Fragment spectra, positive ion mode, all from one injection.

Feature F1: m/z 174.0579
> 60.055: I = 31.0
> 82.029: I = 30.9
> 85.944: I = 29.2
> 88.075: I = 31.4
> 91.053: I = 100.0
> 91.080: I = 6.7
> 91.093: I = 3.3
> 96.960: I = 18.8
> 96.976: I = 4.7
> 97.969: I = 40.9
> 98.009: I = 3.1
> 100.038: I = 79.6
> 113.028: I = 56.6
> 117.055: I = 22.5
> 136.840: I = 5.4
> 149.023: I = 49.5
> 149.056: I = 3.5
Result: Low-mass fragments fit 88.075 C4H10NO+, 82.029 C4H4NO+. It comes off at 739 s.

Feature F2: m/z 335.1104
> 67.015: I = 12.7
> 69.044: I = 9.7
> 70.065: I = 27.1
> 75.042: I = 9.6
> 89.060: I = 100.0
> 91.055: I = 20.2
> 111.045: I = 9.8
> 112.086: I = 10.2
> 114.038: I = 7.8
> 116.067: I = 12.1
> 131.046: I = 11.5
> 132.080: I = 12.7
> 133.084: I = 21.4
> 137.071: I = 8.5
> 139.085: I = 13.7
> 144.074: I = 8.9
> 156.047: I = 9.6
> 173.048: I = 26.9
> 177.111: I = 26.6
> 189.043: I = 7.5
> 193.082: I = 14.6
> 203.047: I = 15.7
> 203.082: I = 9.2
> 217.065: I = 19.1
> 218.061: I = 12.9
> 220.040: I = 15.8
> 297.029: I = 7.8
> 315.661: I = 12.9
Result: Low-mass fragments fit 137.071 C7H9N2O+, 91.055 C7H7+, 89.060 C4H9O2+, 70.065 C4H8N+. It comes off at 738 s.

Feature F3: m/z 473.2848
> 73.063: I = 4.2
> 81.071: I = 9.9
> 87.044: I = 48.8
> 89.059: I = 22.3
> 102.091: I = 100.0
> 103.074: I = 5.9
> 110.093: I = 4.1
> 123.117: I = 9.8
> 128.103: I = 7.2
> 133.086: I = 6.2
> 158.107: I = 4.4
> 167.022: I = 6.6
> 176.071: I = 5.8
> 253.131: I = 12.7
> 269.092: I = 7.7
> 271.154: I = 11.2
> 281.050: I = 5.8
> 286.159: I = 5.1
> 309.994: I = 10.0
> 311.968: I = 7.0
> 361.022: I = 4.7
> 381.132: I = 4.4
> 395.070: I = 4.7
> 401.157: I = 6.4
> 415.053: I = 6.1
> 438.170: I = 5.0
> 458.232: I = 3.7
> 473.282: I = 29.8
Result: Low-mass fragments fit 133.086 C6H13O3+, 123.117 C9H15+, 89.059 C4H9O2+, 87.044 C4H7O2+. Tentative formulas, best first: C23H41N2O8+ (score 0.20, explains 58%). It comes off at 736 s.

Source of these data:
Organism or sample type: Homo sapiens
Mass spectrometer: 6540 Q-TOF LC/MS
Run details: time: 16 h; material: MAIT cells (CD161+ TCR Va7.2+), intracellular extract; treatment: IL-12/IL-18 plus anti-CD3/CD28
Dataset: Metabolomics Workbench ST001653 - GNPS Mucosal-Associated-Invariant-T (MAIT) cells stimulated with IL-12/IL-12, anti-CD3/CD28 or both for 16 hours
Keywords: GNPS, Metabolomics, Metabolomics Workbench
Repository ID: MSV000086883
